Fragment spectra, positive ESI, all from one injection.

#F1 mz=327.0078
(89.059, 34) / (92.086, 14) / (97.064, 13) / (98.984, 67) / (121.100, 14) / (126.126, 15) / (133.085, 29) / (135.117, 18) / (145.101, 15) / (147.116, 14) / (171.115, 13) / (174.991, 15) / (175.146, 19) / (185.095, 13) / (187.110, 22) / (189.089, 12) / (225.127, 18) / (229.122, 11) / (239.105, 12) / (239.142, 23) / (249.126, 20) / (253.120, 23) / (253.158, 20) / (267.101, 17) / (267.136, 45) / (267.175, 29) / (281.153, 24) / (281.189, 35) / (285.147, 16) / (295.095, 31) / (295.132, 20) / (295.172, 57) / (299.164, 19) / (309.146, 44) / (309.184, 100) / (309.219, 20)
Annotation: Composition C9H19Cl3O4P+; not identified further. A better scan would help confirm this. Elutes at 8.2 min.

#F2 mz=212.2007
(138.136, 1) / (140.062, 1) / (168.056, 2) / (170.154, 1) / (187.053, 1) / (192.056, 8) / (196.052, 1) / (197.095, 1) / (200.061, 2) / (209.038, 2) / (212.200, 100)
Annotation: Ion formula probably C13H26NO+. A better scan would help confirm this. Elutes at 8.2 min.

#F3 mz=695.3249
(50.006, 1) / (55.984, 1) / (58.968, 1) / (79.942, 1) / (103.038, 1) C4H7O3+ / (133.085, 3) C6H13O3+ / (163.074, 1) / (171.117, 2) / (185.094, 2) C13H13O+ / (194.811, 2) / (214.250, 4) / (221.116, 2) C13H17O3+ / (230.983, 1) / (240.203, 2) / (277.285, 1) / (290.216, 1) / (329.173, 1) / (347.092, 5) / (365.101, 5) C21H17O6+ / (365.164, 1) / (395.977, 1) / (421.128, 4) / (455.295, 1) / (503.139, 1) / (512.520, 2) / (533.270, 35) C27H42NaO9+ / (534.270, 4) / (558.630, 2) / (562.214, 2) / (695.321, 100) C33H52NaO14+ precursor
Annotation: Ion formula probably C33H52NaO14+. Elutes at 8.0 min.

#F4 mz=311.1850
(95.085, 7) C7H11+ / (121.101, 8) C9H13+ / (135.081, 6) C9H11O+ / (147.117, 6) C11H15+ / (159.117, 7) C12H15+ / (173.132, 6) C13H17+ / (193.122, 8) C12H17O2+ / (201.128, 5) / (205.122, 7) C13H17O2+ / (209.116, 65) C12H17O3+ / (215.142, 6) C15H19O+ (loss of C2H8O4) / (219.100, 8) / (223.111, 8) C16H15O+ (loss of CH12O4) / (227.106, 19) C15H15O2+ (loss of C2H12O3) / (229.122, 6) C15H17O2+ (loss of C2H10O3) / (233.153, 9) C15H21O2+ (loss of C2H6O3) / (237.111, 100) C13H17O4+ (loss of C4H10O) / (237.164, 9) / (247.131, 8) / (251.108, 11) / (251.143, 16) / (251.164, 18) / (255.119, 13) / (261.147, 11) C16H21O3+ (loss of CH6O2) / (261.183, 9) / (265.121, 7) / (265.159, 11) / (269.118, 6) / (269.154, 6) / (279.140, 11) / (279.162, 6) / (283.136, 8) / (283.169, 14) / (293.118, 8) / (293.154, 20) / (293.189, 9)
Annotation: Ion formula probably C17H27O5+. Confidence 0.80. Elutes at 8.1 min.

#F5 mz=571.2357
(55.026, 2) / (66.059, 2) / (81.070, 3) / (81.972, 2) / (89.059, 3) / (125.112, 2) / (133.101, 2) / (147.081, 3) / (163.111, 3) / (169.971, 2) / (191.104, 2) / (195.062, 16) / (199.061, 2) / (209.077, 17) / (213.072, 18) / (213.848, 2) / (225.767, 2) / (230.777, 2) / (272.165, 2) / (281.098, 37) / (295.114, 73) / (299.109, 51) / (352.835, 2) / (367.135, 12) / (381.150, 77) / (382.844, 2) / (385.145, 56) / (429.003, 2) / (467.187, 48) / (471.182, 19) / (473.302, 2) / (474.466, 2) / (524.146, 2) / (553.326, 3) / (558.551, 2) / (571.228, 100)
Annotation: Tentative formulas, best first: C25H40NaO13+, score 0.36. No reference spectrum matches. Elutes at 8.2 min.

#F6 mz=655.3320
(61.028, 26) C2H5O2+ / (73.028, 26) C3H5O2+ / (79.053, 30) C6H7+ / (81.069, 34) C6H9+ / (85.028, 99) C4H5O2+ / (91.038, 100) C3H7O3+ / (91.054, 32) C7H7+ / (93.069, 22) C7H9+ / (95.085, 30) C7H11+ / (97.028, 99) C5H5O2+ / (99.043, 25) C5H7O2+ / (103.038, 21) C4H7O3+ / (105.069, 27) C8H9+ / (107.085, 41) C8H11+ / (109.028, 21) C6H5O2+ / (117.069, 24) C9H9+ / (119.085, 32) C9H11+ / (121.100, 43) C9H13+ / (127.038, 70) C6H7O3+ / (131.084, 34) C10H11+ / (133.101, 51) C10H13+ / (145.049, 53) C6H9O4+ / (145.100, 30) C11H13+ / (147.116, 42) C11H15+ / (159.116, 42) C12H15+ / (161.095, 24) C11H13O+ / (161.131, 24) C12H17+ / (171.116, 25) C13H15+ / (173.131, 29) C13H17+ / (289.153, 21) / (291.170, 55) / (320.145, 27) / (331.226, 93) C21H31O3+ / (405.199, 38) / (494.259, 27) / (527.280, 43)
Annotation: Ion formula probably C33H51O13+. Elutes at 8.0 min.

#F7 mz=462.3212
(81.069, 2) / (90.054, 6) C3H8NO2+ / (121.101, 2) / (145.101, 8) C11H13+ / (147.116, 2) / (149.132, 3) / (161.132, 2) / (163.147, 2) / (199.148, 2) / (201.164, 2) / (209.130, 1) / (215.179, 3) / (229.159, 1) / (245.153, 4) / (252.267, 4) C17H34N+ / (259.167, 2) / (264.268, 26) C18H34N+ / (266.282, 4) / (282.278, 100) C18H36NO+ / (309.257, 58) C23H33+ / (319.239, 5) / (327.266, 3) / (337.251, 18) C24H33O+ / (355.262, 34) C24H35O2+ / (373.273, 7) C24H37O3+ (loss of C3H7NO2) / (426.301, 3) / (444.315, 2) / (455.994, 2)
Annotation: Ion C27H44NO5+, likely [M+H]+ of C27H43NO5; structure open. Likely class: Steroids and steroid derivatives. Confidence 0.85. Elutes at 8.2 min.

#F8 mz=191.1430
(81.069, 1) C6H9+ / (107.085, 1) C8H11+ (loss of C5H8O) / (121.064, 1) C8H9O+ (loss of C5H10) / (121.101, 1) C9H13+ (loss of C4H6O) / (131.085, 2) C10H11+ (loss of C3H8O) / (133.101, 1) C10H13+ (loss of C3H6O) / (135.080, 1) C9H11O+ (loss of C4H8) / (135.116, 1) C10H15+ (loss of C3H4O) / (145.101, 2) C11H13+ (loss of C2H6O) / (149.096, 1) C10H13O+ (loss of C3H6) / (163.075, 1) / (163.111, 1) C11H15O+ (loss of C2H4) / (173.095, 3) / (173.132, 1) C13H17+ (loss of H2O) / (191.142, 100) C13H19O+ precursor
Annotation: Composition C13H19O+; not identified further. Confidence 0.99. Elutes at 8.1 min.

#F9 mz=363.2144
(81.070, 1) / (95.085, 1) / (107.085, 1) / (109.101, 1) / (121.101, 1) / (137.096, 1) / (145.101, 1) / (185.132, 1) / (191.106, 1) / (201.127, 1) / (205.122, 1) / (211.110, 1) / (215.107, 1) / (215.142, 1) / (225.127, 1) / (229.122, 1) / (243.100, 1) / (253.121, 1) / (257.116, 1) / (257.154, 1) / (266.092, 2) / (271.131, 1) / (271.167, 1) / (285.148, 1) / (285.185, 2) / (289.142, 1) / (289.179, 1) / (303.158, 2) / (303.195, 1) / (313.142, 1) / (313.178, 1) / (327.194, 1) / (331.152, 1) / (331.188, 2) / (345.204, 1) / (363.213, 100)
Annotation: Ion formula probably C19H32NaO5+. A better scan would help confirm this. Elutes at 8.3 min.

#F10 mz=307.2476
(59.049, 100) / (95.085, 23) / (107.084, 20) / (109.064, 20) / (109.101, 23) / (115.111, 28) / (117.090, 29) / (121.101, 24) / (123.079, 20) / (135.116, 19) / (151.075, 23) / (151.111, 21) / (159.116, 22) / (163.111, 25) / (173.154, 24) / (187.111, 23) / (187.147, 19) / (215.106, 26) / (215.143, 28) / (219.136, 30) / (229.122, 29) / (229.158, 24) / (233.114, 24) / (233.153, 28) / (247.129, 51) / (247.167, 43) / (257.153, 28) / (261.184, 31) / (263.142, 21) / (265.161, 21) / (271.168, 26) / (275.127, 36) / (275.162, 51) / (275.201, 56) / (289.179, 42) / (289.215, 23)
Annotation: Composition C16H35O5+; not identified further. A better scan would help confirm this. Elutes at 8.2 min.

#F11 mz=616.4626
(54.905, 1) / (57.033, 3) / (59.049, 67) C3H7O+ / (69.069, 3) / (73.064, 7) C4H9O+ / (79.928, 1) / (83.085, 3) / (87.043, 2) / (89.059, 11) C4H9O2+ (*COC(C)CO) / (97.100, 5) C7H13+ / (99.080, 4) C6H11O+ / (101.095, 5) C6H13O+ / (107.070, 1) / (109.100, 2) / (111.116, 4) C8H15+ / (115.075, 9) C6H11O2+ / (117.090, 100) C6H13O2+ / (119.923, 1) / (121.101, 1) / (131.070, 15) C6H11O3+ / (133.085, 12) C6H13O3+ / (135.100, 3) / (145.085, 11) C7H13O3+ / (175.132, 25) C9H19O3+ / (177.111, 3) / (194.984, 1) / (200.809, 2) / (233.173, 5) C12H25O4+ / (236.147, 2) / (310.979, 2) / (316.131, 1) / (470.345, 18) / (488.356, 71) / (489.354, 5) / (492.241, 4) / (493.253, 4)
Annotation: Likely PPG (10), CC(O)COC(C)COC(C)COC(C)COC(C)COC(C)COC(C)COC(C)COC(C)COC(C)CO (C30H62O11, [M+NH4]+). Likely class: Organooxygen compounds. Confidence 0.85. Elutes at 8.3 min.
Structure candidates for C30H62O11 [M+NH4]+, most likely first: PPG (10), CC(O)COC(C)COC(C)COC(C)COC(C)COC(C)COC(C)COC(C)COC(C)COC(C)CO (85%) | CC(O)COC(C)COC(C)COC(C)COC(C)COCC(C)OCC(C)OCC(C)OCC(C)OCC(C)O (4%) | none of these (11%)

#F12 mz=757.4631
(680.419, 3) / (697.439, 12) C40H61N2O8+ (loss of C2H4O2) / (698.445, 9) C40H62N2O8+• / (739.441, 3) / (740.444, 5) / (757.461, 100) C42H65N2O10+ precursor
Annotation: Ion formula probably C42H65N2O10+. A better scan would help confirm this. Confidence 0.86. Elutes at 8.2 min.

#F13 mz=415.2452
(55.054, 8) C4H7+ / (57.069, 11) C4H9+ / (59.049, 2) / (69.070, 2) / (71.049, 7) C4H7O+ / (73.064, 5) C4H9O+ / (81.069, 6) C6H9+ / (83.085, 20) C6H11+ / (89.059, 5) C4H9O2+ / (98.984, 16) H4O4P+ / (99.080, 3) / (101.096, 31) C6H13O+ / (117.090, 6) C6H13O2+ / (121.101, 2) / (124.999, 16) C2H6O4P+ / (133.085, 3) / (142.122, 2) / (143.010, 97) C2H8O5P+ / (155.010, 8) C3H8O5P+ / (169.026, 5) C4H10O5P+ / (187.036, 5) C4H12O6P+ / (197.057, 23) C6H14O5P+ / (199.072, 100) C6H16O5P+ / (200.076, 4) / (225.088, 5) C8H18O5P+ / (241.083, 2) / (243.098, 99) C8H20O6P+ / (244.102, 5) / (255.099, 5) C9H20O6P+ / (297.145, 32) C12H26O6P+ / (298.150, 3) / (299.161, 14) C12H28O6P+ / (315.155, 5) C12H28O7P+ / (343.186, 7) C14H32O7P+ (loss of C4H8O) / (355.188, 3) / (397.237, 4)
Annotation: Ion C18H40O8P+, likely [M+H]+ of C18H39O8P; structure open. Likely class: Organic phosphoric acids and derivatives. Confidence 0.97. Elutes at 8.1 min.
Structure candidates for C18H39O8P [M+H]+, most likely first: bis(2-butoxyethyl) 2-(3-hydroxybutoxy)ethyl phosphate, CCCCOCCOP(=O)(OCCOCCCC)OCCOCCC(C)O (30%) | bis(2-butoxyethyl) 2-(2-hydroxybutoxy)ethyl phosphate, CCCCOCCOP(=O)(OCCOCCCC)OCCOCC(O)CC (in silico) (6%) | bis(2-butoxyethyl) 2-(4-hydroxybutoxy)ethyl phosphate, CCCCOCCOP(=O)(OCCOCCCC)OCCOCCCCO (5%) | bis(2-butoxyethyl) 2-(1-hydroxybutoxy)ethyl phosphate, CCCCOCCOP(=O)(OCCOCCCC)OCCOC(O)CCC (5%) | none of these (54%)

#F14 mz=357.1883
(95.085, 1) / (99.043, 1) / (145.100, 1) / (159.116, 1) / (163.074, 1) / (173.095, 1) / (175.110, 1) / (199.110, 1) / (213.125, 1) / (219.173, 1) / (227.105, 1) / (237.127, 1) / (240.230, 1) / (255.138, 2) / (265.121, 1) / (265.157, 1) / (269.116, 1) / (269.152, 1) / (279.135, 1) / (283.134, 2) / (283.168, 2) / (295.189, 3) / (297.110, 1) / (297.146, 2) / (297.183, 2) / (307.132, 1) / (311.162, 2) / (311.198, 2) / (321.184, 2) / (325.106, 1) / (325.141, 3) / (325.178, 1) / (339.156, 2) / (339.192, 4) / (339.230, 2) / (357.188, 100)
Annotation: Reads as calcium adduct ion (CaC16H33N2O2S+). Confidence 0.50. Elutes at 8.2 min.

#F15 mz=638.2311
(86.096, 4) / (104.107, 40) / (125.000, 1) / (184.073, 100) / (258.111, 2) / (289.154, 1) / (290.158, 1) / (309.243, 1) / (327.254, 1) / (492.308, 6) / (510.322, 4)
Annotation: By mass alone: 104.107 C5H14NO+. Possible markers: 104.107 (choline). Tentative formulas, best first: C30H37N3NaO11+, score 0.27. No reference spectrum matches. Elutes at 8.1 min.

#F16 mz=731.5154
(50.966, 6) / (57.033, 30) C3H5O+ / (59.049, 52) C3H7O+ / (73.028, 27) C3H5O2+ / (75.044, 53) C3H7O2+ / (85.064, 8) C5H9O+ / (91.039, 10) C3H7O3+ / (95.085, 8) C7H11+ / (97.065, 21) C6H9O+ / (99.080, 26) C6H11O+ / (113.060, 24) C6H9O2+ / (115.075, 100) C6H11O2+ / (117.090, 54) C6H13O2+ / (131.070, 13) C6H11O3+ / (133.085, 76) C6H13O3+ / (151.076, 11) / (159.081, 7) C11H11O+ / (165.127, 8) C11H17O+ / (166.005, 7) / (167.008, 6) / (173.117, 44) C9H17O3+ / (173.131, 8) C13H17+ / (184.075, 8) / (191.128, 15) / (198.879, 7) / (230.246, 14) / (381.744, 7) / (438.132, 7) / (454.730, 6) / (607.916, 8) / (701.014, 7) / (720.084, 7)
Annotation: Ion formula probably C36H75O14+. Confidence 0.73. Elutes at 8.1 min.

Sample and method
Source given for the study: environmental samples
Mass spectrometer: LTQ Orbitrap Elite
Preparation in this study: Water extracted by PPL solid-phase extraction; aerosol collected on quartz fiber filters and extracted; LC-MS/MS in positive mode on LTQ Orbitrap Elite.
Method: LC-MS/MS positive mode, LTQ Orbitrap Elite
Setting: surf zone
Latitude and longitude as deposited: 32.58 N, 117.13 W
Site: Imperial Beach
Material: seawater or river water
Extract: PPL solid-phase extraction
Title: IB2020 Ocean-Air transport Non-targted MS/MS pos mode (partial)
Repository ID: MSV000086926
